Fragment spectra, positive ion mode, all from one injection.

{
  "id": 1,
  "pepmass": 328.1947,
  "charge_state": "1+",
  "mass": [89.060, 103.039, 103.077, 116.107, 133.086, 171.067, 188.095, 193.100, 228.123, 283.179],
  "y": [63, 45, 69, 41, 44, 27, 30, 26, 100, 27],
  "ann": ["C4H9O2+", "C4H7O3+", "C5H11O2+", "", "", "", "", "", "C11H18NO4+", ""]
}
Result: Tentative composition C13H30NO8+. It comes off at 2.1 min.

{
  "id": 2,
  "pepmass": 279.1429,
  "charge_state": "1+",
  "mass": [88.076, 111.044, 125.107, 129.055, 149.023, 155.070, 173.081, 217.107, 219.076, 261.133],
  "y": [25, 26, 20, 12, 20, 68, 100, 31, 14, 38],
  "ann": ["", "C6H7O2+", "", "C6H9O3+", "C8H5O3+", "", "C8H13O4+", "C10H17O5+ loss of C2H6O2", "", "C12H21O6+ loss of H2O"]
}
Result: Tentatively O=C(CCCCC(=O)OCCOCCO)OCCO or a related isomer (C12H22O7, [M+H]+). Class: Fatty Acyls. It comes off at 2.1 min.
Possible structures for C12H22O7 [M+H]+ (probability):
O=C(CCCCC(=O)OCCOCCO)OCCO: 27%
6-[2-[2-(2-hydroxyethoxy)ethoxy]ethoxy]-6-oxohexanoic acid, O=C(O)CCCCC(=O)OCCOCCOCCO: 3%
none of these: 70%

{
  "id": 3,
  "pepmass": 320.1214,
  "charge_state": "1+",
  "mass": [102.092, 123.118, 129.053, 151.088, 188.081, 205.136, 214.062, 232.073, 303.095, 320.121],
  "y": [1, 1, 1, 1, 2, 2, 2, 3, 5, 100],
  "ann": ["C5H12NO+", "C9H15+", "", "C8H11N2O+", "", "", "C11H8N3O2+", "C11H10N3O3+ loss of C2H9NaO2", "C13H16N2NaO5+ loss of NH3", "C13H19N3NaO5+ precursor"]
}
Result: Likely formula C13H19N3O5 ([M+Na]+, ion C13H19N3NaO5+). Class: Benzene and substituted derivatives. It comes off at 2.2 min.

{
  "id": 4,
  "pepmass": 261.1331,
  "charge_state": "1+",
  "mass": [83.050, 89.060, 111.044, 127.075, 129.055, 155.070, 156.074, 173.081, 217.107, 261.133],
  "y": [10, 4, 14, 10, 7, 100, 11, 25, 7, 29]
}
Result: Reads as magnesium adduct ion (MgC12H19N3O2+). It comes off at 2.2 min.

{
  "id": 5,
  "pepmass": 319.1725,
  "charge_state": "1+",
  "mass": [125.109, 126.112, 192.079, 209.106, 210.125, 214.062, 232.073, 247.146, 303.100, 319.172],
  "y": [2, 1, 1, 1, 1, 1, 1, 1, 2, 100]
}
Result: Composition C13H28NaO7+; not identified further. Another ion of the same compound would help confirm this. It comes off at 2.2 min.

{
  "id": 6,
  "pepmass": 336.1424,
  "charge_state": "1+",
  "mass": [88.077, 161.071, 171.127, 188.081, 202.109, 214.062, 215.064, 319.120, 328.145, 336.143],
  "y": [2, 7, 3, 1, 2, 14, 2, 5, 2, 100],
  "ann": ["C4H10NO+", "C9H9N2O+", "", "", "C10H12N5+", "", "", "C16H16N4NaO2+ loss of NH3", "", "C16H19N5NaO2+ precursor"]
}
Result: Likely formula C16H19N5O2 ([M+Na]+, ion C16H19N5NaO2+). A better scan would help confirm this. It comes off at 2.2 min.

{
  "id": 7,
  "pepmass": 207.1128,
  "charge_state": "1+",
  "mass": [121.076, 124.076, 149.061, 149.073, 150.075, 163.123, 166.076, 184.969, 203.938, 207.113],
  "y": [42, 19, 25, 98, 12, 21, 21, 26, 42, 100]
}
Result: Composition C11H15N2O2+; not identified further. A better scan would help confirm this. It comes off at 2.2 min.

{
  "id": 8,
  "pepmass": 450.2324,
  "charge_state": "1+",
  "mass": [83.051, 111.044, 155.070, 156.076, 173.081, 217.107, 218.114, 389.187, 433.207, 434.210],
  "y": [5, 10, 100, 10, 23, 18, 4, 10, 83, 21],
  "ann": ["C5H7O+", "C6H7O2+", "", "", "C8H13O4+", "C10H17O5+", "", "", "C20H33O10+ loss of NH3", ""]
}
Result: [M+NH4]+ of C20H32O10, probably 1,4,7,14,17,20-hexaoxacyclohexacosane-8,13,21,26-tetrone, O=C1CCCCC(=O)OCCOCCOC(=O)CCCCC(=O)OCCOCCO1. Class: Carboxylic acids and derivatives. It comes off at 2.2 min.
Possible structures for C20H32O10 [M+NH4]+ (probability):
1,4,7,14,17,20-hexaoxacyclohexacosane-8,13,21,26-tetrone, O=C1CCCCC(=O)OCCOCCOC(=O)CCCCC(=O)OCCOCCO1: 73%
none of these: 27%

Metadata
Species: Homo sapiens
Acquired on: Q Exactive
Preparation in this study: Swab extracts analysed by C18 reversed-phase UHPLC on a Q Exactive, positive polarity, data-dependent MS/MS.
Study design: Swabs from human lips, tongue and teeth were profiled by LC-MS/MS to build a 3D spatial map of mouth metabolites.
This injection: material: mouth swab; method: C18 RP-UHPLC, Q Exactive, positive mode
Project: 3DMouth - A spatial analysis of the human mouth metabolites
Tags: Human, Swab, Mouth, Teeth
Accession: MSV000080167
